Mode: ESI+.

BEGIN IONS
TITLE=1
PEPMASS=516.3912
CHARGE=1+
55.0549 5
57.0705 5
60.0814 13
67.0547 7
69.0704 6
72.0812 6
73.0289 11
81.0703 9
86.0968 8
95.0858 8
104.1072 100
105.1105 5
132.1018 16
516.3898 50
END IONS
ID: Tentatively LDGCC 18:1, CCCCCCCCC=CCCCCCCCC(=O)OCC(O)COC(OCC[N+](C)(C)C)C(=O)[O-] or a related isomer (C28H53NO7, [M+H]+). This scan alone may not settle the call. Retention 3.1 min.
Ranked candidates for C28H53NO7 [M+H]+: 0.40 LDGCC 18:1, CCCCCCCCC=CCCCCCCCC(=O)OCC(O)COC(OCC[N+](C)(C)C)C(=O)[O-]; 0.60 none of these
Peak assignments: 55.0549: C4H7+; 57.0705: C4H9+; 60.0814: C3H10N+; 67.0547: C5H7+; 69.0704: C5H9+; 72.0812: C4H10N+; 73.0289: C3H5O2+; 81.0703: C6H9+; 86.0968: C5H12N+; 95.0858: C7H11+; 104.1072: C5H14NO+; 132.1018: C6H14NO2+; 516.3898: precursor

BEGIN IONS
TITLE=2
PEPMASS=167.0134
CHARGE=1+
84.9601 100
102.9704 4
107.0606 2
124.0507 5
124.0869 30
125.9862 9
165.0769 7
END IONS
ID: Reads as calcium adduct ion (CaC5H7N2O2+). Retention 3.1 min.

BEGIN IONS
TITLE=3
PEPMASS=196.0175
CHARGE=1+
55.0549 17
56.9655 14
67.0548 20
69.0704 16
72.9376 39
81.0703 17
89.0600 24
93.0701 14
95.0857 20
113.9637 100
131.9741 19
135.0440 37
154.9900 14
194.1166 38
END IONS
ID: Reads as iron adduct ion (FeC6H10N3O+). Retention 3.2 min.

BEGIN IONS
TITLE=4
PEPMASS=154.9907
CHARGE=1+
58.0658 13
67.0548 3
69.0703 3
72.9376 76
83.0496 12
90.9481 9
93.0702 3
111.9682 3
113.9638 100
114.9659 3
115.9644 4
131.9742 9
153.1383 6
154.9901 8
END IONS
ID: Reads as inorganic or metal-containing ion. Retention 3.1 min.

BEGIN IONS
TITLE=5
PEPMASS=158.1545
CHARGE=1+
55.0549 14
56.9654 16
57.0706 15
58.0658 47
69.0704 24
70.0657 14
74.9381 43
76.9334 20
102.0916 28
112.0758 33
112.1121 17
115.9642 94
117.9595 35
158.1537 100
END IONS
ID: Ion formula probably C9H20NO+. Retention 3.2 min.

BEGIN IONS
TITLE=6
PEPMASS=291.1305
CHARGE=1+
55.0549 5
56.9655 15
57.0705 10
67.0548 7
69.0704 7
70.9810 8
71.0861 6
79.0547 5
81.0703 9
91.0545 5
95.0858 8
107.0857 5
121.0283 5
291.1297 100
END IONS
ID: By mass alone: 107.0857 C8H11+, 95.0858 C7H11+, 91.0545 C7H7+, 81.0703 C6H9+, 79.0547 C6H7+, 71.0861 C5H11+, 69.0704 C5H9+, 67.0548 C5H7+, 57.0705 C4H9+, 55.0549 C4H7+. Often a marker: 91.0545 (benzyl or tropylium); isomers are possible. Retention 3.1 min.

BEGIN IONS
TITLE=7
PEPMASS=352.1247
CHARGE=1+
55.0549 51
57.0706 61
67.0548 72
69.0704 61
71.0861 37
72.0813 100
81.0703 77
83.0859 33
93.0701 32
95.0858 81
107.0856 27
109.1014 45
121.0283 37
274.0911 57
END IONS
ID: Ion formula probably C13H22NO10+. Retention 3.2 min.
Ranked candidates for C13H21NO10 [M+H]+: 0.24 N-Acetyl-9-O-acetylneuraminic acid, CC(=O)NC1C(O)CC(O)(C(=O)O)OC1C(O)C(O)COC(C)=O; 0.13 CC(=O)NC1C(OC(C)=O)CC(O)(C(=O)O)OC1C(O)C(O)CO; 0.12 7-O-Acetyl-N-acetylneuraminic acid, CC(=O)NC1C(O)CC(O)(C(=O)O)OC1C(OC(C)=O)C(O)CO; 0.04 CC(=O)NC1C(O)CC(OC(C)=O)(C(=O)O)OC1C(O)C(O)CO; 0.47 none of these
Peak assignments: 55.0549: C4H7+; 57.0706: C4H9+; 67.0548: C5H7+; 69.0704: C5H9+; 71.0861: C5H11+; 72.0813: C4H10N+; 81.0703: C6H9+; 83.0859: C6H11+; 93.0701: C7H9+; 95.0858: C7H11+; 107.0856: C8H11+; 109.1014: C8H13+; 121.0283: C7H5O2+

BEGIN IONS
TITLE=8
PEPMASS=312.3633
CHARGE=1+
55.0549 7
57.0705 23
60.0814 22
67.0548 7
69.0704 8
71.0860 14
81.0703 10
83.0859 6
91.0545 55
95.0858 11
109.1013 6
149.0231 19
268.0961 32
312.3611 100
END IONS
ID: By mass alone: 109.1013 C8H13+, 95.0858 C7H11+, 91.0545 C7H7+, 83.0859 C6H11+, 81.0703 C6H9+, 71.0860 C5H11+, 69.0704 C5H9+, 67.0548 C5H7+, 60.0814 C3H10N+, 57.0705 C4H9+, 55.0549 C4H7+. Often a marker: 91.0545 (benzyl or tropylium); isomers are possible. Retention 3.1 min.

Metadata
Mass spectrometer: Q Exactive Plus
Preparation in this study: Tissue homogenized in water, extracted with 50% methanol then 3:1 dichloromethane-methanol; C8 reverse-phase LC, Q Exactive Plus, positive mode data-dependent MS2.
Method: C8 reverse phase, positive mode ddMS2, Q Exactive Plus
Run type: standard
Dataset: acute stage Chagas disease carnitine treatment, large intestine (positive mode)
